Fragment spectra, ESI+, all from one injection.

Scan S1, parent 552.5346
552.5362; 100 "precursor"
534.5237; 22
516.5165; 2 "C35H66NO+"
455.1972; 2
340.3204; 3
326.3059; 30 "C20H40NO2+"
308.2958; 10 "C20H38NO+"
297.1609; 5
284.2953; 8 "C18H38NO+"
268.2643; 4 "C17H34NO+"
266.2852; 6 "C18H36N+"
192.1022; 4
164.1076; 3 "C10H14NO+"
142.9388; 3
123.1177; 3 "C9H15+"
111.1176; 2 "C8H15+"
109.1016; 4 "C8H13+"
97.1016; 3 "C7H13+"
95.0860; 6 "C7H11+"
84.0453; 2 "C4H6NO+"
83.0861; 5 "C6H11+"
81.0706; 6 "C6H9+"
71.0863; 3 "C5H11+"
70.0660; 2 "C4H8N+"
69.0706; 3 "C5H9+"
67.0548; 4 "C5H7+"
60.0453; 7 "C2H6NO+"
57.0706; 2 "C4H9+"
Identity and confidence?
A weak lead: Cer 35:0;O3, C35H71NO4, [M+H-H2O]+. Observed at 12.6 min.

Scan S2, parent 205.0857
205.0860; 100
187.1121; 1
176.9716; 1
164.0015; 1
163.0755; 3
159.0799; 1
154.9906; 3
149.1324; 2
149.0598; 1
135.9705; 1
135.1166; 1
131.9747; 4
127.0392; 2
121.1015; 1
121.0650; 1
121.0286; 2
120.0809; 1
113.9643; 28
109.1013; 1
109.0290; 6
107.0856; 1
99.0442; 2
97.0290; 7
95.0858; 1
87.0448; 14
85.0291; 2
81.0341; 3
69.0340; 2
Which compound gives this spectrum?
Ion formula probably C12H13O3+. Observed at 12.6 min.

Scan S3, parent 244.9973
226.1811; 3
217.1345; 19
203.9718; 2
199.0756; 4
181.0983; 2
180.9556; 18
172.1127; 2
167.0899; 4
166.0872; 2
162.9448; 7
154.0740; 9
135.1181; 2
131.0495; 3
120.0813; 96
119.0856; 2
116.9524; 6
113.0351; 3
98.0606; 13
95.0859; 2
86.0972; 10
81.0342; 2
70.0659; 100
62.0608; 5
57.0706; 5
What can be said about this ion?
No formula scored well. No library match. Observed at 12.6 min.

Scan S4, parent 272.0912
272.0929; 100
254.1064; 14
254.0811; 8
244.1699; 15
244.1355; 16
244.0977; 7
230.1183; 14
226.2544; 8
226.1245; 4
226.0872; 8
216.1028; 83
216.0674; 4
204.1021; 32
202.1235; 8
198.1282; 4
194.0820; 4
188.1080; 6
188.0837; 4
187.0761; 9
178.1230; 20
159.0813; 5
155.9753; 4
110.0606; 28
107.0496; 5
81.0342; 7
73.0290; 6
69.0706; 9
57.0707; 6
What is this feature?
Candidate ion formulas, none certain: C15H14NO4+ (score 0.89, explains 61%). If right, neutral C15H13NO4, [M+H]+. Under C15H14NO4+: peaks explained: 244.0977 C14H14NO3+, 226.0872 C14H12NO2+, 216.1028 C13H14NO2+, 216.0674 C12H10NO3+, 188.1080 C12H14NO+, 187.0761 C12H11O2+, 159.0813 C11H11O+, 110.0606 C6H8NO+, 107.0496 C7H7O+, 81.0342 C5H5O+, 73.0290 C3H5O2+, 69.0706 C5H9+. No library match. Observed at 12.6 min.

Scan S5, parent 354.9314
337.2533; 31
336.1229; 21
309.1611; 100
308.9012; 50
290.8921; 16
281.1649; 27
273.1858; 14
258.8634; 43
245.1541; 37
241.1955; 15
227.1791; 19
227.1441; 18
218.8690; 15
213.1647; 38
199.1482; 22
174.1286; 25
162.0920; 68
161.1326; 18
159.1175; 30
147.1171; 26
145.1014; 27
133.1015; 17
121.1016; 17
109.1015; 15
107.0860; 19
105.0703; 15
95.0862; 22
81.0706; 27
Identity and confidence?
Small ions: 147.1171 C11H15+, 145.1014 C11H13+, 133.1015 C10H13+, 121.1016 C9H13+, 109.1015 C8H13+, 107.0860 C8H11+, 105.0703 C8H9+, 95.0862 C7H11+, 81.0706 C6H9+. No formula scored well. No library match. Observed at 12.6 min.

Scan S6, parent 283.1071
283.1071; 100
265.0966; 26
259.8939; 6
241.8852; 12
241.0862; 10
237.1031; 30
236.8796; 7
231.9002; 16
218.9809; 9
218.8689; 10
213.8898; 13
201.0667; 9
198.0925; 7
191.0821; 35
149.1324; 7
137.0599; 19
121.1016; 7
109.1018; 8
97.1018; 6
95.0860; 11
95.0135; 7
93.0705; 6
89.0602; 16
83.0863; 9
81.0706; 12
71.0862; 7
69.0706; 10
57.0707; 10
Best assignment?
Precursor loses CH2O2 to 237.1031. Small ions: 121.1016 C9H13+, 109.1018 C8H13+, 97.1018 C7H13+, 95.0860 C7H11+, 95.0135 C5H3O2+, 93.0705 C7H9+, 89.0602 C4H9O2+, 83.0863 C6H11+, 81.0706 C6H9+, 71.0862 C5H11+, 69.0706 C5H9+, 57.0707 C4H9+. No formula scored well. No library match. Observed at 12.6 min.

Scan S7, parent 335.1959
317.2273; 12
315.2795; 10
307.0964; 15
289.1915; 100 "C17H25N2O2+"
289.1588; 15
283.2635; 16
279.0997; 11
279.0656; 19
221.1298; 14 "C12H17N2O2+"
213.0550; 18
202.1071; 17
197.0607; 20
192.1395; 55 "C12H18NO+"
176.1074; 22 "C11H14NO+"
161.1335; 12 "C12H17+"
154.1595; 10 "C10H20N+"
148.1125; 12 "C10H14N+"
147.0922; 55 "C9H11N2+"
133.1007; 18
128.9523; 11
123.1171; 31 "C9H15+"
109.1015; 20 "C8H13+"
102.0917; 34 "C5H12NO+"
95.0860; 20 "C7H11+"
83.0866; 14 "C6H11+"
81.0703; 30 "C6H9+"
70.0744; 12
57.0708; 11 "C4H9+"
Which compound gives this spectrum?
Ion formula probably C18H27N2O4+. Observed at 12.6 min.

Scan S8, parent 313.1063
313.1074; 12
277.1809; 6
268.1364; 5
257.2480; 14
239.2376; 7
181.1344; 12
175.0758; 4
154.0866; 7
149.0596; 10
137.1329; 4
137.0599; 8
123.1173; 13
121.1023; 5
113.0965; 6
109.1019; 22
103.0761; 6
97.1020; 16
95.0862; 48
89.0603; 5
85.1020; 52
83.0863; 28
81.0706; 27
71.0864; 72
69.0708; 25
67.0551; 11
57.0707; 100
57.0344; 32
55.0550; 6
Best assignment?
Candidate ion formulas, none certain: C18H17O5+ (score 0.65, explains 80%); C10H21N2O7S+ (score 0.25, explains 83%). If right, neutral C18H16O5, [M+H]+. Under C18H17O5+: peaks explained: 175.0758 C11H11O2+, 149.0596 C9H9O2+, 137.0599 C8H9O2+, 95.0862 C7H11+, 83.0863 C6H11+, 81.0706 C6H9+, 69.0708 C5H9+, 67.0551 C5H7+, 57.0707 C4H9+, 57.0344 C3H5O+, 55.0550 C4H7+. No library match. Observed at 12.6 min.

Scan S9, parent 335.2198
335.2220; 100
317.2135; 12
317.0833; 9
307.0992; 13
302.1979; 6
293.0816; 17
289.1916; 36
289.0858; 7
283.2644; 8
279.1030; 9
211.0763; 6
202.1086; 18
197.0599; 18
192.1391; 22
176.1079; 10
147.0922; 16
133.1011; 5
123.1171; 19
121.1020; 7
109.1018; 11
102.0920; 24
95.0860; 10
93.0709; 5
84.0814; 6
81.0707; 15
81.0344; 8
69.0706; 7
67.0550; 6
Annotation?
Small ions: 147.0922 C9H11N2+, 123.1171 C9H15+, 121.1020 C9H13+, 109.1018 C8H13+, 102.0920 C5H12NO+, 95.0860 C7H11+, 93.0709 C7H9+, 84.0814 C5H10N+, 81.0707 C6H9+, 81.0344 C5H5O+, 69.0706 C5H9+, 67.0550 C5H7+. No formula scored well. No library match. Observed at 12.6 min.

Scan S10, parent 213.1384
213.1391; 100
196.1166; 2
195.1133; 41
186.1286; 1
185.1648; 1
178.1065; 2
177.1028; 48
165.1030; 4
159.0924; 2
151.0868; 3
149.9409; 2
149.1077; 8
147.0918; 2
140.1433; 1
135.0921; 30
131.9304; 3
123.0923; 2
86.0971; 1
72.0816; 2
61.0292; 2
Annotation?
Precursor loses C6H6 to 135.0921. Small ions: 149.1077 C9H13N2+, 135.0921 C8H11N2+. No formula scored well. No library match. Observed at 12.6 min.

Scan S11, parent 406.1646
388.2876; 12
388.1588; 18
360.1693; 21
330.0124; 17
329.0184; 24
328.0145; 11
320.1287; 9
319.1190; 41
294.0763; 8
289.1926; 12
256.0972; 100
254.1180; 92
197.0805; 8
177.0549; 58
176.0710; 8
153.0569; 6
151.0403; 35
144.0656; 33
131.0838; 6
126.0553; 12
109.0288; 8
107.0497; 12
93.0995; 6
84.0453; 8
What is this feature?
Candidate ion formulas, none certain: C24H24NO5+ (score 0.62, explains 61%). If right, neutral C24H23NO5, [M+H]+. Under C24H24NO5+: fragments: 320.1287 C20H18NO3+, 294.0763 C17H12NO4+, 256.0972 C15H14NO3+, 254.1180 C16H16NO2+, 177.0549 C10H9O3+, 176.0710 C10H10NO2+, 151.0403 C8H7O3+, 144.0656 C6H10NO3+, 126.0553 C6H8NO2+, 109.0288 C6H5O2+, 107.0497 C7H7O+, 84.0453 C4H6NO+. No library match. Observed at 12.6 min.

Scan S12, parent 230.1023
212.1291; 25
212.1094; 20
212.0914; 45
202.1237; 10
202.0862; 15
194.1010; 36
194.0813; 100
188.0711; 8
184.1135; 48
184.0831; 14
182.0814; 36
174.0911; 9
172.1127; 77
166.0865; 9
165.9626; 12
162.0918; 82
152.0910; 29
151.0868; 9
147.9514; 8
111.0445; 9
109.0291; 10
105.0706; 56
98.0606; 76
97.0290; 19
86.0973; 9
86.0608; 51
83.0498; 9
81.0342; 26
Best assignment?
Ion formula C10H16NO5+; adduct and structure open. A better scan would help confirm this. Observed at 12.6 min.

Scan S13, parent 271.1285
254.1037; 21 "C12H16NO5+"
253.1199; 30 "C12H17N2O4+"
253.0872; 20
244.1700; 25
244.1335; 30
243.0663; 17
230.1181; 18
216.1026; 100
215.0715; 17
211.1085; 26 "C10H15N2O3+"
211.0762; 19
204.1010; 48
193.0979; 64 "C10H13N2O2+"
187.0766; 28
178.1240; 15 "C11H16NO+"
175.0872; 19 "C10H11N2O+"
159.0809; 15 "C11H11O+"
154.0865; 20 "C8H12NO2+"
151.0869; 69 "C8H11N2O+"
147.1174; 16 "C11H15+"
137.0239; 18 "C7H5O3+"
133.0654; 19 "C9H9O+"
110.0608; 41 "C6H8NO+"
109.1016; 23 "C8H13+"
109.0292; 15 "C6H5O2+"
95.0862; 21 "C7H11+"
81.0707; 21 "C6H9+"
69.0708; 21 "C5H9+"
What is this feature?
Ion formula probably C12H19N2O5+. A better scan would help confirm this. Observed at 12.6 min.

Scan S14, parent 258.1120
258.1117; 100 "precursor"
240.1247; 15
240.1014; 10
230.1183; 25 "C14H16NO2+"
218.7472; 9
212.1283; 20
212.1089; 11 "C14H14NO+"
202.0492; 12
194.9708; 9
188.1067; 12
171.0810; 16 "C12H11O+"
164.9574; 10
147.1171; 10
145.1016; 10 "C11H13+"
143.0582; 16
135.0445; 20 "C8H7O2+"
133.0321; 9
126.0913; 12 "C7H12NO+"
126.0551; 21 "C6H8NO2+"
123.1178; 9
121.1018; 10 "C9H13+"
111.0443; 14 "C6H7O2+"
107.0854; 9 "C8H11+"
105.0704; 10 "C8H9+"
81.0708; 13 "C6H9+"
81.0341; 16 "C5H5O+"
76.0764; 12 "C3H10NO+"
57.0706; 10 "C4H9+"
Which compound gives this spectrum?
Ion formula probably C15H16NO3+. Observed at 12.6 min.
Ranked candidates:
COc1cc2c3c(c1)C(C)=CC(C)(C)N3C(=O)C2=O as [M+H]+, p=13%
COc1ccc2c3c1C(=O)C(=O)N3C(C)(C)C=C2C as [M+H]+, p=7%
5-Amino-6-(4-hydroxy-2-butenoyl)-2,2-dimethyl-4-chromanone, CC1(C)CC(=O)c2c(ccc(C(=O)C=CCO)c2N)O1 as [M+H-H2O]+, p=5%
not listed, p=75%

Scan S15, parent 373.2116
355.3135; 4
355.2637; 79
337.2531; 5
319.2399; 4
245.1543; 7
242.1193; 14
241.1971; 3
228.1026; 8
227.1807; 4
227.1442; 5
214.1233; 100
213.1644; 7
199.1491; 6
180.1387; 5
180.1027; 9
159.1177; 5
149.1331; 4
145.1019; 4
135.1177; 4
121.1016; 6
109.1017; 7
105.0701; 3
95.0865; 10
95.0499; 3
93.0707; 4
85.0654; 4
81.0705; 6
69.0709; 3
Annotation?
Small ions: 159.1177 C12H15+, 121.1016 C9H13+, 109.1017 C8H13+, 95.0865 C7H11+, 81.0705 C6H9+. No formula scored well. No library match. Observed at 12.6 min.

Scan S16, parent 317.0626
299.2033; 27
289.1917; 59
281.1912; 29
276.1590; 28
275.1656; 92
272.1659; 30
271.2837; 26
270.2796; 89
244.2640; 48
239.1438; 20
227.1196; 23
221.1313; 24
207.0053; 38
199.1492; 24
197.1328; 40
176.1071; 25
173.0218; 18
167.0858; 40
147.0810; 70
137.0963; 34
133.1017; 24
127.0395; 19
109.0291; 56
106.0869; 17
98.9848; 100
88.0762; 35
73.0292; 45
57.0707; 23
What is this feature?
Small ions: 133.1017 C10H13+, 127.0395 C6H7O3+, 109.0291 C6H5O2+, 106.0869 C4H12NO2+, 88.0762 C4H10NO+, 73.0292 C3H5O2+, 57.0707 C4H9+. No formula scored well. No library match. Observed at 12.6 min.

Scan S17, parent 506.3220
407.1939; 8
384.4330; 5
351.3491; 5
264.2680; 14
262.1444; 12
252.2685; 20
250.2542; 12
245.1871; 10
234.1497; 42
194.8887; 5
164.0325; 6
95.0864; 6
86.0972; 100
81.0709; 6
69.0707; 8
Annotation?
Small ions: 95.0864 C7H11+, 86.0972 C5H12N+, 81.0709 C6H9+, 69.0707 C5H9+. Candidate ion formulas, none certain: C27H44N3O6+ (score 0.29, explains 67%). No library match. Observed at 12.6 min.

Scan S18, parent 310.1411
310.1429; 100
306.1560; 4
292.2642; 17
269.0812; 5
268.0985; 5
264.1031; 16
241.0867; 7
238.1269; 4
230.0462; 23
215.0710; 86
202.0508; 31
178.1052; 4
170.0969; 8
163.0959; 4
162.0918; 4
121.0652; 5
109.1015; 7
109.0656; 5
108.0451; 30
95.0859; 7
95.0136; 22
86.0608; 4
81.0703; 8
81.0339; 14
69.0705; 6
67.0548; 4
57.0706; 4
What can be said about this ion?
Small ions: 170.0969 C12H12N+, 121.0652 C8H9O+, 109.1015 C8H13+, 109.0656 C7H9O+, 108.0451 C6H6NO+, 95.0859 C7H11+, 95.0136 C5H3O2+, 81.0703 C6H9+, 81.0339 C5H5O+, 69.0705 C5H9+, 57.0706 C4H9+. No formula scored well. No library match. Observed at 12.6 min.

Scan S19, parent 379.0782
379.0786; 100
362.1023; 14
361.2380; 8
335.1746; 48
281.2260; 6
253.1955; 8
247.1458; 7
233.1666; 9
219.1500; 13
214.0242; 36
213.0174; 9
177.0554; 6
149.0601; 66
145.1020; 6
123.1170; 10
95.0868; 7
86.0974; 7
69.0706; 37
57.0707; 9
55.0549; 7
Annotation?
Small ions: 145.1020 C11H13+, 123.1170 C9H15+, 86.0974 C5H12N+, 69.0706 C5H9+, 57.0707 C4H9+, 55.0549 C4H7+. No formula scored well. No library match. Observed at 12.6 min.

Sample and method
Source given for the study: cereal vinegar sediment (food)
Acquired on: Q Exactive HF-X
Preparation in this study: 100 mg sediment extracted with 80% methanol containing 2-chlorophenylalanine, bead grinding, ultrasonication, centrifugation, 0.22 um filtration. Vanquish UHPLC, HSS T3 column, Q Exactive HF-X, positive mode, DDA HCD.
Sample metadata: material: cereal vinegar sediment; method: positive mode, HSS T3, Q Exactive HF-X; extract: 80% methanol
Dataset: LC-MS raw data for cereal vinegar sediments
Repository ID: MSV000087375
